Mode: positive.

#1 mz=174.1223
55.0137/126,
57.0324/147 (C3H5O+),
58.0652/885 (C3H8N+),
59.0466/139,
59.0717/227,
60.0819/207 (C3H10N+),
69.0309/132,
71.0591/999 (C3H7N2+),
72.0627/228,
77.0394/128 (C6H5+),
87.0440/226 (C4H7O2+),
87.0631/173,
90.0423/117,
105.0655/225 (C3H9N2O2+)
Identity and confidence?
Ion formula probably C7H16N3O2+. (p = 0.83). Observed at 225 s.

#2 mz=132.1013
53.9391/41,
55.9336/143,
58.0658/999 (C3H8N+),
59.0733/186,
74.0576/48,
102.9532/32
Which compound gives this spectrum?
Ion C6H14NO2+, likely [M+H]+ of C6H13NO2; structure open. (p = 0.71). Observed at 86 s.
Possible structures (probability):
- Alanine betaine, CC(C(=O)[O-])[N+](C)(C)C as [M+H]+ (20%)
- (2-methoxy-2-oxoethyl)-trimethylazanium, COC(=O)C[N+](C)(C)C as [M]+ (6%)
- Beta-alanine betaine, C[N+](C)(C)CCC(=O)[O-] as [M+H]+ (5%)
- (3-hydroxy-2-oxopropyl)-trimethylazanium, C[N+](C)(C)CC(=O)CO as [M]+ (3%)
- something else (66%)

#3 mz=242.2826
57.0705/326 (C4H9+),
58.0650/756 (C3H8N+),
59.0655/55,
72.0453/84,
72.0775/111,
84.9603/53,
86.0984/106,
100.1117/999 (C6H14N+),
101.1144/95,
110.9758/72,
114.0464/73,
130.1587/87 (C8H20N+),
142.1577/366 (C9H20N+),
143.1616/59
Best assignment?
[M]+ of C16H36N; best candidate, uncertain: Tetrabutylammonium, CCCC[N+](CCCC)(CCCC)CCCC. (p = 0.56). Observed at 150 s.
Possible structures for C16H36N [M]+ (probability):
- Tetrabutylammonium, CCCC[N+](CCCC)(CCCC)CCCC (56%)
- something else (44%)

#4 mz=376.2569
57.0703/999 (C4H9+ (*C(C)(C)C)),
58.0728/103,
125.0710/155 (C6H9N2O+),
126.0547/104 (C6H8NO2+),
182.9601/57,
191.1186/74 (C11H15N2O+),
209.1296/320 (C11H17N2O2+),
210.1068/57,
210.1282/79,
218.1266/166 (C12H16N3O+),
275.1747/164 (C16H23N2O2+ (*c1cc(NC(=O)C(C)(C)C)cc(NC(=O)C(C)(C)C)c1)),
276.1599/45 (C16H22NO3+),
292.1987/47,
302.1825/74
What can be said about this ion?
Likely CC(C)(C)C(=O)Nc1cc(NC(=O)C(C)(C)C)cc(NC(=O)C(C)(C)C)c1 (C21H33N3O3, [M+H]+). Likely class: Benzene and substituted derivatives. (p = 0.72). Observed at 164 s.
Possible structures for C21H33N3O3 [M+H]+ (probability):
- CC(C)(C)C(=O)Nc1cc(NC(=O)C(C)(C)C)cc(NC(=O)C(C)(C)C)c1 (72%)
- something else (28%)

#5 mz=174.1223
58.0260/123,
58.0639/999 (C3H8N+),
60.0785/201,
61.0252/59,
68.9748/41,
69.0328/158 (C4H5O+),
71.0594/98 (C3H7N2+),
82.0088/46,
82.9867/46,
87.0425/87,
131.0747/36
Annotation?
Ion formula probably C7H16N3O2+. This scan alone may not settle the call. (p = 0.76). Observed at 154 s.

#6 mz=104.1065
51.0238/106,
58.0642/999 (C3H8N+ dimethyliminium),
60.0775/97,
60.9845/205,
63.0232/65,
65.0396/118,
72.9421/52,
74.0100/57,
74.9201/241,
91.9232/70
Best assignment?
Likely Choline, C[N+](C)(C)CCO (C5H14NO, [M]+). Likely class: Organonitrogen compounds. This scan alone may not settle the call. (p = 0.80). Observed at 98 s.
Possible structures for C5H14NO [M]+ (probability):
- Choline, C[N+](C)(C)CCO (80%)
- something else (20%)

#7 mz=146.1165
58.0638/999 (C3H8N+),
59.0702/155,
60.0778/150,
68.0580/50,
77.0406/193,
79.0560/183,
88.9315/130,
91.0577/161
What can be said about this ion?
Ion formula probably C7H16NO2+. (p = 0.87). Observed at 225 s.

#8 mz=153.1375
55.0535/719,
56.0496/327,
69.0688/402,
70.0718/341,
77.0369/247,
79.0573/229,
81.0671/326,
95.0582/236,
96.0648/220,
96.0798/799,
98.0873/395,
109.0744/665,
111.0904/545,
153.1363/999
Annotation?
Precursor loses C3H6 to 111.0904. Small ions: 69.0688 C5H9+, 56.0496 C3H6N+, 55.0535 C4H7+. No formula scored well. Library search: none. Observed at 219 s.

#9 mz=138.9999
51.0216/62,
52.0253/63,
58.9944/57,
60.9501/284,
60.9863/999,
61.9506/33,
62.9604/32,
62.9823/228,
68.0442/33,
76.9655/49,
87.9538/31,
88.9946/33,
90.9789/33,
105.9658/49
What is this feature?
Reads as inorganic or metal-containing ion. (p = 0.80). Observed at 51 s.

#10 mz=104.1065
58.0646/999 (C3H8N+),
74.9181/202
What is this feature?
Composition C5H14NO+; not identified further. Likely class: Organonitrogen compounds. (p = 1.00). Observed at 250 s.

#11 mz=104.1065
58.0648/999 (C3H8N+),
60.0799/165 (C3H10N+),
74.9218/103
Which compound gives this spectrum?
Composition C5H14NO+; not identified further. Likely class: Organonitrogen compounds. (p = 1.00). Observed at 219 s.

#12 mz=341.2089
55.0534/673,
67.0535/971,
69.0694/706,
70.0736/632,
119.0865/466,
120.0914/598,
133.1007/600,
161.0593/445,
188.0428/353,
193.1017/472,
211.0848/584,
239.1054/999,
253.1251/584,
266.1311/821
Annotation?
Tentative formulas, best first: C22H29O3+ (score 0.65, explains 63%). Assuming C22H29O3+: peaks explained: 239.1054 C16H15O2+, 193.1017 C15H13+, 161.0593 C10H9O2+, 133.1007 C10H13+, 119.0865 C9H11+, 69.0694 C5H9+, 67.0535 C5H7+, 55.0534 C4H7+. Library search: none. Observed at 226 s.

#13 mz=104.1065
51.0237/109,
56.0520/72,
58.0646/999 (C3H8N+),
59.0638/62,
60.0630/111,
60.0782/79,
61.0762/92,
74.9239/68,
90.9164/88
Which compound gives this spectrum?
Composition C5H14NO+; not identified further. Likely class: Organonitrogen compounds. This scan alone may not settle the call. (p = 0.98). Observed at 203 s.

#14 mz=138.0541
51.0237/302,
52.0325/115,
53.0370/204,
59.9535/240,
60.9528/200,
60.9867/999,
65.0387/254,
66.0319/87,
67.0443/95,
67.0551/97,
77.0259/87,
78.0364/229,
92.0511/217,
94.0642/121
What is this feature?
Composition C7H8NO2+; not identified further. This scan alone may not settle the call. Some main peaks are unassigned, so the spectrum may be mixed. Observed at 87 s.

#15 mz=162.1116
56.9638/186,
57.0342/101 (C3H5O+),
57.0590/262,
58.0659/999 (C3H8N+),
60.0816/120 (C3H10N+),
61.0871/126,
65.0433/113,
80.0543/146,
84.9612/210,
105.0673/95,
116.0468/137,
118.0617/94,
119.9194/106,
134.0829/177
Identity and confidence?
Ion formula probably C7H16NO3+. (p = 0.89). Observed at 122 s.

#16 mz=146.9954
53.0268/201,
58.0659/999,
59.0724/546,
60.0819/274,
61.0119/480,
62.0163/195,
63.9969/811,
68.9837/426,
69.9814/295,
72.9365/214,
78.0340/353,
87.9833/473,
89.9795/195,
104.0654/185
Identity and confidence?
Reads as inorganic or metal-containing ion. This scan alone may not settle the call. (p = 0.78). Observed at 45 s.

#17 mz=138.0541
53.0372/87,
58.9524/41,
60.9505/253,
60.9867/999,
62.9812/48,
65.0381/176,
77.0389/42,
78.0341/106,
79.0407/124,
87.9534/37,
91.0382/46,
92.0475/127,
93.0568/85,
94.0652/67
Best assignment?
Composition C7H8NO2+; not identified further. This scan alone may not settle the call. Some main peaks are unassigned, so the spectrum may be mixed. Observed at 51 s.

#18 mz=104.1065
58.0649/999 (C3H8N+),
60.0819/169 (C3H10N+),
74.9221/227
What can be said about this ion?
Composition C5H14NO+; not identified further. Likely class: Organonitrogen compounds. (p = 1.00). Observed at 260 s.

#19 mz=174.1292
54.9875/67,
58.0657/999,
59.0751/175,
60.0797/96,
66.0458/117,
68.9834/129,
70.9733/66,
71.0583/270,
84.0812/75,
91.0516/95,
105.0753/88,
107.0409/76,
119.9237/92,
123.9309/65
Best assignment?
Small ions: 60.0797 C3H10N+. Tentative formulas, best first: C9H20NS+ (score 0.16, explains 33%). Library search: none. Observed at 117 s.

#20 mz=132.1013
55.9334/111,
56.9407/95,
58.0646/999 (C3H8N+),
59.0657/56,
59.9336/46,
62.0024/38,
71.9271/40,
72.9346/114
Best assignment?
Ion C6H14NO2+, likely [M+H]+ of C6H13NO2; structure open. Likely class: Carboxylic acids and derivatives. (p = 0.72). Observed at 33 s.

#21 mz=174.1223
55.0181/136 (C3H3O+),
56.0480/118 (C3H6N+),
57.0139/102,
58.0656/999 (C3H8N+),
59.0746/60,
60.0796/296 (C3H10N+),
68.0071/78,
71.0621/351,
73.0646/128 (C4H9O+),
81.0498/96,
87.0449/63 (C4H7O2+),
93.9652/139,
104.0594/99,
133.8631/110
Identity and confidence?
Ion formula probably C7H16N3O2+. This scan alone may not settle the call. (p = 0.79). Observed at 123 s.

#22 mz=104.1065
58.0653/999 (C3H8N+),
60.0820/179 (C3H10N+),
74.9210/48
What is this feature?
Composition C5H14NO+; not identified further. (p = 1.00). Observed at 244 s.

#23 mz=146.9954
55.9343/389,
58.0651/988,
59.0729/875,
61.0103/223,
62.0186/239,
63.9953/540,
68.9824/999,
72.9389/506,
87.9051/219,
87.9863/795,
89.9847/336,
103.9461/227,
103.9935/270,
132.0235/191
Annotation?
Reads as inorganic or metal-containing ion. This scan alone may not settle the call. (p = 0.78). Observed at 68 s.

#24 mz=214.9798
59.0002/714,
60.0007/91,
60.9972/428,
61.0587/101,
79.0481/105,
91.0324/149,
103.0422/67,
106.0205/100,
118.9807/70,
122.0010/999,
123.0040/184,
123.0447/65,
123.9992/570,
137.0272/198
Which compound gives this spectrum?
Reads as inorganic or metal-containing ion. This scan alone may not settle the call. (p = 0.75). Observed at 32 s.

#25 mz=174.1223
55.0174/41 (C3H3O+),
55.0257/62,
56.0366/130,
58.0651/999 (C3H8N+),
59.0731/265,
60.0806/57 (C3H10N+),
70.0665/131 (C4H8N+),
71.0592/113 (C3H7N2+),
72.0817/128 (C4H10N+),
87.0405/145,
90.0461/47,
104.0485/106,
114.1211/104,
120.9450/45
Identity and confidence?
Ion formula probably C7H16N3O2+. (p = 0.83). Observed at 178 s.

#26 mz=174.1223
55.0549/50 (C4H7+),
56.0481/125 (C3H6N+),
58.0659/999 (C3H8N+),
59.0736/246,
60.0832/111,
71.0604/348 (C3H7N2+),
71.0769/55,
72.0597/63,
73.0627/103,
82.0631/75,
87.0432/151 (C4H7O2+),
117.0589/46,
129.0654/44 (C5H9N2O2+),
145.9761/40
Annotation?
Ion formula probably C7H16N3O2+. (p = 0.83). Observed at 248 s.

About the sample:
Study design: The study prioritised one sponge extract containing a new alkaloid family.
Method: UPLC-QTOF MS/MS, Agilent 6545
Run type: standard
Project: Marine Specimens Lab
